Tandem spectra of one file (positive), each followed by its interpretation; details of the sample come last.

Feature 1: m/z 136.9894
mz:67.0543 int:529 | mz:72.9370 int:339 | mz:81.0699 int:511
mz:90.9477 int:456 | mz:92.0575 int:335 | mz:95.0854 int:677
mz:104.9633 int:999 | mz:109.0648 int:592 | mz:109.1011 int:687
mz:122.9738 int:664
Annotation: Reads as iron adduct ion (FeC2H9O3+). tR 11.3 min.

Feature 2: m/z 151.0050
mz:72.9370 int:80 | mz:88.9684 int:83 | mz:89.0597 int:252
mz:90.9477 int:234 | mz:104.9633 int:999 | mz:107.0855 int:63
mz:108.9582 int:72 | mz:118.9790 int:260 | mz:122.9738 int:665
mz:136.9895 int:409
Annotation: Reads as inorganic or metal-containing ion. tR 11.3 min.

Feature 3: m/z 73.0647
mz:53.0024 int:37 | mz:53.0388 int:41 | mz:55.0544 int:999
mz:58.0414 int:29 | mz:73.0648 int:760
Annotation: C4H9O+; most likely C4H8O as [M+H]+. No structure assigned. Class: Organooxygen compounds. tR 11.3 min.
Candidates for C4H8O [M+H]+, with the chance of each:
47% Butanone, CCC(C)=O
11% 2-methylpropanal, CC(C)C=O
42% other
Peak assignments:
55.0544 = C4H7+ (H2O lost)
73.0648 = precursor

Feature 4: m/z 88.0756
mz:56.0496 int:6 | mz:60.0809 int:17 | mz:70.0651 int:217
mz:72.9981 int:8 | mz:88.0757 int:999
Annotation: Ion formula C4H10NO+; adduct and structure open. tR 11.3 min.
Candidates, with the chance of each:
28% Diethanolamine, OCCNCCO as [M+H-H2O]+
5% 1,2-dimethylaziridin-2-ol, CN1CC1(C)O as [M+H]+
4% 2-(1-Aziridinyl)ethanol, OCCN1CC1 as [M+H]+
63% other
Peak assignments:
60.0809 = C3H10N+ (CO lost)
70.0651 = C4H8N+ (H2O lost)
88.0757 = precursor

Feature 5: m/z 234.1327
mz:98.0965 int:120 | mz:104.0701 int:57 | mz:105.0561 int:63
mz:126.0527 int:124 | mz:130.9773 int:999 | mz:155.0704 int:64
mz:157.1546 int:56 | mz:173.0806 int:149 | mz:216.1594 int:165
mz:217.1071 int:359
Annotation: Ion formula probably C10H20NO5+. The call may need more than this one scan. tR 11.3 min.

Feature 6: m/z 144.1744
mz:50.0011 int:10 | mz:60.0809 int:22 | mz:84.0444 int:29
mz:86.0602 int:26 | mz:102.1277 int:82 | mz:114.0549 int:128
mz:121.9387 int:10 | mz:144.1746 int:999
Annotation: Ion formula C9H22N+; adduct and structure open. tR 11.4 min.

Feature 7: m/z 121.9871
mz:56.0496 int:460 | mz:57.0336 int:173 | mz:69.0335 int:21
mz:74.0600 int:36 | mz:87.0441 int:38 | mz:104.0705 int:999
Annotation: No confident match or formula. tR 11.4 min.

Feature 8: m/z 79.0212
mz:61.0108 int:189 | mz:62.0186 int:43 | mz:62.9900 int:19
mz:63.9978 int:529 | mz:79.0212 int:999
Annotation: [M+H]+ of C2H6OS: Dimethyl sulfoxide, C[S+](C)[O-]. tR 11.4 min.
Candidates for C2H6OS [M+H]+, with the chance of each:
90% Dimethyl sulfoxide, C[S+](C)[O-]
10% other
Peak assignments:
61.0108 = C2H5S+ (H2O lost)
79.0212 = precursor

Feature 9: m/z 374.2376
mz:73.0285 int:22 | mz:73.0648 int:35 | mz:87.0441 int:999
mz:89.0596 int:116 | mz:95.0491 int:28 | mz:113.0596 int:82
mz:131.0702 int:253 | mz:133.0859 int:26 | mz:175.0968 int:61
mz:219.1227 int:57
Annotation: Ion formula probably C15H36NO9+. tR 11.4 min.
Candidates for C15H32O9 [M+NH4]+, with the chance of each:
41% COC(O)COCCOCCOCCOCCOCCOCCO
59% other
Peak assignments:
87.0441 = C4H7O2+
89.0596 = C4H9O2+
113.0596 = C6H9O2+
131.0702 = C6H11O3+
175.0968 = C8H15O4+

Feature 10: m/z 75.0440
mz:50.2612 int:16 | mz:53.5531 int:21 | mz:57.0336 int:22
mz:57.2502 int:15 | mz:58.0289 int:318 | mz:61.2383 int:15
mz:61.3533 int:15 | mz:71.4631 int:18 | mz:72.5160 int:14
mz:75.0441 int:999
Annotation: C3H7O2+; most likely C3H6O2 as [M+H]+. No structure assigned. tR 11.4 min.

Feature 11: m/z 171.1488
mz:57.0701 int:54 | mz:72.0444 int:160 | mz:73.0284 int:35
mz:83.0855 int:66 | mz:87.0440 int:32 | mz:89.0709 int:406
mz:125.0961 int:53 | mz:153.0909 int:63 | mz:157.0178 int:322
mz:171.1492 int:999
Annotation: [M+H]+ of C9H18N2O; a weak lead is 3-Cyclohexyl-1,1-dimethylurea, CN(C)C(=O)NC1CCCCC1 or something close to it. tR 11.4 min.
Candidates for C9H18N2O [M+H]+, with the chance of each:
29% 3-Cyclohexyl-1,1-dimethylurea, CN(C)C(=O)NC1CCCCC1
71% other
Peak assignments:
57.0701 = C4H9+
72.0444 = C3H6NO+ (C6H13N lost)
83.0855 = C6H11+ (C3H8N2O lost)
89.0709 = C3H9N2O+ (C6H10 lost)
125.0961 = C8H13O+ (CH6N2 lost)
171.1492 = precursor

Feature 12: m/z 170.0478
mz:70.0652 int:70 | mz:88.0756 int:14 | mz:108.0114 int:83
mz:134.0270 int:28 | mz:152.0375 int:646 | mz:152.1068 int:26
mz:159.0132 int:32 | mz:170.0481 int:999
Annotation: Tentatively 2-(2-hydroxyethylamino)ethanesulfonic acid, O=S(=O)(O)CCNCCO (C4H11NO4S, [M+H]+). Class: Organic sulfonic acids and derivatives. tR 11.4 min.
Candidates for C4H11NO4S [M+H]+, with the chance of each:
58% 2-(2-hydroxyethylamino)ethanesulfonic acid, O=S(=O)(O)CCNCCO
42% other
Peak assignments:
70.0652 = C4H8N+ (H4O4S lost)
108.0114 = C2H6NO2S+ (C2H6O2 lost)
134.0270 = C4H8NO2S+ (2 H2O lost)
152.0375 = C4H10NO3S+ (H2O lost)
170.0481 = precursor

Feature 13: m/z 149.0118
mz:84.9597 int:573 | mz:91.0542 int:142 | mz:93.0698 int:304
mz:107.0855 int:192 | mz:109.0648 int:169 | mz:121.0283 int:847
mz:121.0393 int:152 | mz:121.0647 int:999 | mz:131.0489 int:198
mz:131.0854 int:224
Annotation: Not annotated. tR 11.5 min.

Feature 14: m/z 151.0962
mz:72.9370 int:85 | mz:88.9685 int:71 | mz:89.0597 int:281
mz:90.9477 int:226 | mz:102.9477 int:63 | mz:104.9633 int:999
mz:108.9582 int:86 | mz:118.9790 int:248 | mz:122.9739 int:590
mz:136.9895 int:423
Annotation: C6H15O4+; most likely C6H14O4 as [M+H]+. No structure assigned. Much of the strong signal is not assigned to this ion. tR 11.5 min.

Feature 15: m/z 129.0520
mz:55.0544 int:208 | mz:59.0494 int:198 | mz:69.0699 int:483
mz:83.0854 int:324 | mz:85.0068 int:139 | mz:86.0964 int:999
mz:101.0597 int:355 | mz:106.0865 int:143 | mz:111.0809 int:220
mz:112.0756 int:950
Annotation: By mass alone: 59.0494 C3H7O+. tR 11.5 min.

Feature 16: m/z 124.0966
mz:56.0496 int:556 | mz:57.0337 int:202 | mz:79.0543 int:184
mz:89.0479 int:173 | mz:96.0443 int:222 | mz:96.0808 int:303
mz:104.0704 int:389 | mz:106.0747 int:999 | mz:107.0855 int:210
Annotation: No confident match or formula. tR 11.5 min.

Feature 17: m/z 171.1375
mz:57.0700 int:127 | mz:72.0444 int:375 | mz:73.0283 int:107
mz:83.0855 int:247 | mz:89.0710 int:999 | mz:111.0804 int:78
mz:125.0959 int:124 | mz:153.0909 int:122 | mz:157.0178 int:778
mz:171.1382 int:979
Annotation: C10H19O2+; most likely C10H18O2 as [M+H]+. No structure assigned. tR 11.5 min.

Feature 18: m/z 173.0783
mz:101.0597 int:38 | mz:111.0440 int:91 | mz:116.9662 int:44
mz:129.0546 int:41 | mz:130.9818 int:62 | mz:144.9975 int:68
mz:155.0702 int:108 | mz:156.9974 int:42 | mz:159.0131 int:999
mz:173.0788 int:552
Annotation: Ion formula probably C6H14NaO4+. Another ion of the same compound would help confirm this. Much of the strong signal is not assigned to this ion. tR 11.6 min.

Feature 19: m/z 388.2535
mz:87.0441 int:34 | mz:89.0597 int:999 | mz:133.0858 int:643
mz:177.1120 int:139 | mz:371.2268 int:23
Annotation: [M+NH4]+ of C16H34O9, probably Octaethylene glycol, OCCOCCOCCOCCOCCOCCOCCOCCO. Class: Organooxygen compounds. tR 11.6 min.
Candidates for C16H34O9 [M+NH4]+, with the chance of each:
88% Octaethylene glycol, OCCOCCOCCOCCOCCOCCOCCOCCO
12% other
Peak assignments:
89.0597 = C4H9O2+
133.0858 = C6H13O3+
177.1120 = C8H17O4+

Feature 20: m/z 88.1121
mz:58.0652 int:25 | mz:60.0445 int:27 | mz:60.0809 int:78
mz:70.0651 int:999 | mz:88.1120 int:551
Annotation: Ion formula C5H14N+; adduct and structure open. tR 11.6 min.

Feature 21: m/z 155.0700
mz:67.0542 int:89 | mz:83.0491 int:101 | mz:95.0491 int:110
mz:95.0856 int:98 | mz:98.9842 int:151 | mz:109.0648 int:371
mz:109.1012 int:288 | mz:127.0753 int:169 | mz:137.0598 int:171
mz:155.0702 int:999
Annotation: Ion formula probably C8H11O3+. tR 11.7 min.
Peak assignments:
67.0542 = C5H7+ (C3H4O3 lost)
83.0491 = C5H7O+ (C3H4O2 lost)
95.0491 = C6H7O+ (C2H4O2 lost)
109.0648 = C7H9O+ (CH2O2 lost)
127.0753 = C7H11O2+ (CO lost)
137.0598 = C8H9O2+ (H2O lost)
155.0702 = precursor

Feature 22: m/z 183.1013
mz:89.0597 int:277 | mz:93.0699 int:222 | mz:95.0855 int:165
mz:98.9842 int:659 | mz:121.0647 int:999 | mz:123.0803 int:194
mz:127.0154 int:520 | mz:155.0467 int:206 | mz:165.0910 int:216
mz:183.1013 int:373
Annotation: C10H15O3+; most likely C10H14O3 as [M+H]+. No structure assigned. tR 11.7 min.
Candidates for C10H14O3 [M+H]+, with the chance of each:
22% 2-(2-phenoxyethoxy)ethanol, OCCOCCOc1ccccc1
78% other
Peak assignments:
89.0597 = C4H9O2+ (C6H6O lost)
93.0699 = C7H9+ (C3H6O3 lost)
95.0855 = C7H11+ (C3H4O3 lost)
121.0647 = C8H9O+ (C2H6O2 lost)
123.0803 = C8H11O+ (C2H4O2 lost)
165.0910 = C10H13O2+ (H2O lost)
183.1013 = precursor

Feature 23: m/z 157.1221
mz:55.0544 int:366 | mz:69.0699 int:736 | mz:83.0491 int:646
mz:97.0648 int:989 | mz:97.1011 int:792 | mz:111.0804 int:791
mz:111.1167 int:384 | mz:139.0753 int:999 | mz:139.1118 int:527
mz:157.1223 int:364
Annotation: C9H17O2+; most likely C9H16O2 as [M+H]+. No structure assigned. tR 11.7 min.
Peak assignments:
55.0544 = C4H7+
69.0699 = C5H9+ (C4H8O2 lost)
83.0491 = C5H7O+ (C4H10O lost)
97.0648 = C6H9O+ (C3H8O lost)
97.1011 = C7H13+ (C2H4O2 lost)
111.0804 = C7H11O+ (C2H6O lost)
111.1167 = C8H15+ (CH2O2 lost)
139.1118 = C9H15O+ (H2O lost)
157.1223 = precursor

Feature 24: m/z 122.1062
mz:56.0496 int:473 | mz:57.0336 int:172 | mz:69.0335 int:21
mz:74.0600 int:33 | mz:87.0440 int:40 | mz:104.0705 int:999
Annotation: No annotation. tR 11.7 min.

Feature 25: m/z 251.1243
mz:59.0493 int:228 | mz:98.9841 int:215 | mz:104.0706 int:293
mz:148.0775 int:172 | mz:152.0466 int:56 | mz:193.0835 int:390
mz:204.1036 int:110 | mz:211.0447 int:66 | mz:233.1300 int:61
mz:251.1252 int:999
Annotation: By mass alone: 104.0706 C4H10NO2+, 59.0493 C3H7O+. tR 11.7 min.

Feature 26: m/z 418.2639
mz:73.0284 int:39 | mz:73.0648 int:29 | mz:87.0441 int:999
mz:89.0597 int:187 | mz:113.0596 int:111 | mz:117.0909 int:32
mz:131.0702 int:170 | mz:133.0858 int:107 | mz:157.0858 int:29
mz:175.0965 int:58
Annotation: [M+NH4]+ of C17H36O10; a weak lead is COC(O)COCCOCCOCCOCCOCCOCCOCCO or something close to it. tR 11.8 min.
Candidates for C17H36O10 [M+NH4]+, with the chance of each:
17% COC(O)COCCOCCOCCOCCOCCOCCOCCO
83% other
Peak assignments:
87.0441 = C4H7O2+
89.0597 = C4H9O2+
113.0596 = C6H9O2+
131.0702 = C6H11O3+
133.0858 = C6H13O3+
175.0965 = C8H15O4+

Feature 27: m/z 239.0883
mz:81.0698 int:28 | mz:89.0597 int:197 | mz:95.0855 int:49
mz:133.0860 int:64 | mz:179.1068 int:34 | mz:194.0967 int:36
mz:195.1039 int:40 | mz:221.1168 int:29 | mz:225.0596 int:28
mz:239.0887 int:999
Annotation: C10H16NaO5+; most likely C10H16O5 as [M+Na]+. No structure assigned. This scan alone may not settle the call. tR 11.8 min.
Peak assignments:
81.0698 = C6H9+
89.0597 = C4H9O2+
95.0855 = C7H11+
133.0860 = C6H13O3+
239.0887 = precursor

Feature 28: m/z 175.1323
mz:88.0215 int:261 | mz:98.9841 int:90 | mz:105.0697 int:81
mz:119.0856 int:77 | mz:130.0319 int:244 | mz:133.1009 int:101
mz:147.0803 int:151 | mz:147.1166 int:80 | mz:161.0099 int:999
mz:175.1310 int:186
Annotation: Ion formula probably C9H19O3+. Another ion of the same compound would help confirm this. Much of the strong signal is not assigned to this ion. tR 11.8 min.

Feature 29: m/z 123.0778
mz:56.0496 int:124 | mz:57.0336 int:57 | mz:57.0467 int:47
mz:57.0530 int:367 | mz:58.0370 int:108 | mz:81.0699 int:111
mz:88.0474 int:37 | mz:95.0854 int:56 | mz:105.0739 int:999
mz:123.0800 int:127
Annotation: By mass alone: 81.0699 C6H9+, 57.0336 C3H5O+, 56.0496 C3H6N+. tR 11.8 min.

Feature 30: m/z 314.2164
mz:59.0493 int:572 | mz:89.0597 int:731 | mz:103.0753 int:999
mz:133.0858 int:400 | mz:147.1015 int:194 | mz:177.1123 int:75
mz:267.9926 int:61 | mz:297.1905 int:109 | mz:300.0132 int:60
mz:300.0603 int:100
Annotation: [M+NH4]+ of C13H28O7, probably hexaethylene glycol monomethyl ether, COCCOCCOCCOCCOCCOCCO. tR 11.8 min.
Candidates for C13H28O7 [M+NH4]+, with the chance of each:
77% hexaethylene glycol monomethyl ether, COCCOCCOCCOCCOCCOCCO
23% other
Peak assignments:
59.0493 = C3H7O+
89.0597 = C4H9O2+
103.0753 = C5H11O2+
133.0858 = C6H13O3+
147.1015 = C7H15O3+
297.1905 = C13H29O7+ (NH3 lost)

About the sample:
Instrument: Q Exactive HF
Setting: river, Luxembourg monitoring
Method: LC-HRMS Q Exactive HF, positive mode
Material: river surface water
Extract: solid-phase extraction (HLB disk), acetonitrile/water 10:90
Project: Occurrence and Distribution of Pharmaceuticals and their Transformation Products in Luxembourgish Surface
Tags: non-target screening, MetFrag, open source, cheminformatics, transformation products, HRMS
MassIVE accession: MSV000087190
